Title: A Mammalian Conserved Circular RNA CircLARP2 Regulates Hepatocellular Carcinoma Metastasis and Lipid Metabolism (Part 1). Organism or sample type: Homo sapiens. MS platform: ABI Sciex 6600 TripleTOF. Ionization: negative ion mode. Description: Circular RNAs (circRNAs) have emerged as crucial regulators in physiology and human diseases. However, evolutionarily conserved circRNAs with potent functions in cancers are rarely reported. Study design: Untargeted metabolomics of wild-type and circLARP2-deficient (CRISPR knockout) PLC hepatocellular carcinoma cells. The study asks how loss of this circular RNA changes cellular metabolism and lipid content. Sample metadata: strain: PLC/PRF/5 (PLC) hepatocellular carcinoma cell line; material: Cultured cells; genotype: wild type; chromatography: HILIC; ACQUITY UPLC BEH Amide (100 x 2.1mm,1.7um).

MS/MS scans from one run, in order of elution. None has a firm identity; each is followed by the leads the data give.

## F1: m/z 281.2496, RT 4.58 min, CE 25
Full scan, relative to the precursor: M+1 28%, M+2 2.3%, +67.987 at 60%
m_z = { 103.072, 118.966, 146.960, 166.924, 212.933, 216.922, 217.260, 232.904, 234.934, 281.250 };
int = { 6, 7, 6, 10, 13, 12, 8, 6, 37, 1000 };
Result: Tentative composition C18H33O2-.

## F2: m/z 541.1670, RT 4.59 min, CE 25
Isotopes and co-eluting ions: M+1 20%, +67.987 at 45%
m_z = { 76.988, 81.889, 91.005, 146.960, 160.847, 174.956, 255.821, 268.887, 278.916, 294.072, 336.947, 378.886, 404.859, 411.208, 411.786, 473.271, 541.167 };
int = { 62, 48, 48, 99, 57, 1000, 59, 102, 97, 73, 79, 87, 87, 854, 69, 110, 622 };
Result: Formula candidates: C27H29N2O8S- (score 0.13, explains 42%).

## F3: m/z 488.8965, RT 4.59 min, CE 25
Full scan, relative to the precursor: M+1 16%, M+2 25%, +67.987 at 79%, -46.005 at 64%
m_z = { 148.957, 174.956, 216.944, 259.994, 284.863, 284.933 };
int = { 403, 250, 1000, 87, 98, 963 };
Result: Likely inorganic or metal-containing ion. (p = 0.80)

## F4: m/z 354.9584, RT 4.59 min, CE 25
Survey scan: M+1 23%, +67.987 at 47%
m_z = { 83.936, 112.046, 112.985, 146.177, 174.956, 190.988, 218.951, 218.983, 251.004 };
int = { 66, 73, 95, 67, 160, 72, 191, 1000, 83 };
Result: Likely inorganic or metal-containing ion. (p = 0.80)

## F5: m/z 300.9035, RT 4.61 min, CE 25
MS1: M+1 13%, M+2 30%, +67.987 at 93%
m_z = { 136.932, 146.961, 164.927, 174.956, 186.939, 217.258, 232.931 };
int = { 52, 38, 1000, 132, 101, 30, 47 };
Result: Likely inorganic or metal-containing ion. (p = 0.80)

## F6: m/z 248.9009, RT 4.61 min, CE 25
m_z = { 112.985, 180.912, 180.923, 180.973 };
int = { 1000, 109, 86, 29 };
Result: Likely inorganic or metal-containing ion. (p = 0.80) The spectrum may be mixed.

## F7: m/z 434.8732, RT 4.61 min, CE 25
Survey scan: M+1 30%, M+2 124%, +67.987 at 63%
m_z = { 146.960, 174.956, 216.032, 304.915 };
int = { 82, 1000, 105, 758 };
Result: Likely inorganic or metal-containing ion. (p = 0.80)

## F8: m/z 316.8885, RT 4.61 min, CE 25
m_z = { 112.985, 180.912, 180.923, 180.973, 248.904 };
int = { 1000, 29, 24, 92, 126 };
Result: Likely inorganic or metal-containing ion. (p = 0.80) The spectrum may be mixed.

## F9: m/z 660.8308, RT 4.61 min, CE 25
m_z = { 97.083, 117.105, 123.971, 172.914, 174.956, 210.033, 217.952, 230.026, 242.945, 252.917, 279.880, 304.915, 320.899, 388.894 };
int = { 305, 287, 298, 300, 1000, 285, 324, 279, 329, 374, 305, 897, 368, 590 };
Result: Likely inorganic or metal-containing ion. (p = 0.65)

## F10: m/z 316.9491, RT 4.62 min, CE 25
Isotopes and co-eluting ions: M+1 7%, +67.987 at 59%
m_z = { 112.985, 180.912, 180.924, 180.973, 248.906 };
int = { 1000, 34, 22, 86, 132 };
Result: Likely inorganic or metal-containing ion. (p = 0.80)

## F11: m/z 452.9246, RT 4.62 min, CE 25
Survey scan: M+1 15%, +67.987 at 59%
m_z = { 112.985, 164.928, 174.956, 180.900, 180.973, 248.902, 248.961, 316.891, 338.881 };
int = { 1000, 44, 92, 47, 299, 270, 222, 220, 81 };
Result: Likely inorganic or metal-containing ion. (p = 0.80)

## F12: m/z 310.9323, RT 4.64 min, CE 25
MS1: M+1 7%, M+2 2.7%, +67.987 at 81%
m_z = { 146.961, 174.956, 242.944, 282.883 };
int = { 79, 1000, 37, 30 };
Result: Likely inorganic or metal-containing ion. (p = 0.80)

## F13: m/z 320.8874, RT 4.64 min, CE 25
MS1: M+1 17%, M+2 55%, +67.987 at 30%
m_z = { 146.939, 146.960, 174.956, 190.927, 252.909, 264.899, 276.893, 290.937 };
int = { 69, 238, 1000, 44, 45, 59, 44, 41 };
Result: Likely inorganic or metal-containing ion. (p = 0.80)

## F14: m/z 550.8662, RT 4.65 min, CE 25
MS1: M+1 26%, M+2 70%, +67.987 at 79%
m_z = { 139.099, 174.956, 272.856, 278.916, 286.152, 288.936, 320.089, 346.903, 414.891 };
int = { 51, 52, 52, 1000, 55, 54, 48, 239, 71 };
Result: Likely inorganic or metal-containing ion. (p = 0.80)

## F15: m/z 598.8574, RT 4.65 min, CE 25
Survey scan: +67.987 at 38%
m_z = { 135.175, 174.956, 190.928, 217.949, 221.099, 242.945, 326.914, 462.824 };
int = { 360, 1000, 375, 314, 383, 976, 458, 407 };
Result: Likely inorganic or metal-containing ion. (p = 0.80)

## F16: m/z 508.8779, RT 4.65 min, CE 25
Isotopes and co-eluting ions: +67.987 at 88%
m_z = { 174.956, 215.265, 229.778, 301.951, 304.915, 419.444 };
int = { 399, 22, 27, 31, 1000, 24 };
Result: Likely inorganic or metal-containing ion. This scan alone may not settle the call. (p = 0.78)

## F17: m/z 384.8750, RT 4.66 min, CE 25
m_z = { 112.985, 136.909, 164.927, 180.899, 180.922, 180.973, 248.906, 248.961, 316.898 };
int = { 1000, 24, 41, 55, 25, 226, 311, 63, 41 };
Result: Likely inorganic or metal-containing ion. (p = 0.80) The spectrum may be mixed.

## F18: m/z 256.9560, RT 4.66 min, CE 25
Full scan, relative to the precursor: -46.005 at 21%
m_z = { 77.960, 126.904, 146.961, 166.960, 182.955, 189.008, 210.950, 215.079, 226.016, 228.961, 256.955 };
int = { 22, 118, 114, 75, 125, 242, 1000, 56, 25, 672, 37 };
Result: Likely inorganic or metal-containing ion. (p = 0.80)

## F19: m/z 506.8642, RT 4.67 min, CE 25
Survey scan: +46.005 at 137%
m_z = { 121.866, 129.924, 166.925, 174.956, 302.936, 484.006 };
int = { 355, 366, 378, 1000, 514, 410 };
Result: Likely inorganic or metal-containing ion. (p = 0.65)

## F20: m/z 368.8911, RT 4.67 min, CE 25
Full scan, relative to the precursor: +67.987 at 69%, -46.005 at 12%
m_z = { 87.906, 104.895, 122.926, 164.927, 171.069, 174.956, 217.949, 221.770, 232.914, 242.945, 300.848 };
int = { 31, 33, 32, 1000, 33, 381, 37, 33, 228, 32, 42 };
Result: Likely inorganic or metal-containing ion. (p = 0.80)

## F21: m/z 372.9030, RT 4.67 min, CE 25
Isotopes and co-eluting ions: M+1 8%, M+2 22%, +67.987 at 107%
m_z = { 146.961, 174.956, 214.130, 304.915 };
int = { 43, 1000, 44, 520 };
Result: Likely inorganic or metal-containing ion. (p = 0.80)

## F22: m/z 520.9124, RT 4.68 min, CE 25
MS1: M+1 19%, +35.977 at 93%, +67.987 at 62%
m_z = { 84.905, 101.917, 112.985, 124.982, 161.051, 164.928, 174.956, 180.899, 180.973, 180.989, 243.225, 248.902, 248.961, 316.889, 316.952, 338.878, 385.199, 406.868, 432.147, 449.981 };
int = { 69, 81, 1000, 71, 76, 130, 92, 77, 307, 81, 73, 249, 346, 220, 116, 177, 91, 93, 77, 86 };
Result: Likely inorganic or metal-containing ion. (p = 0.80)
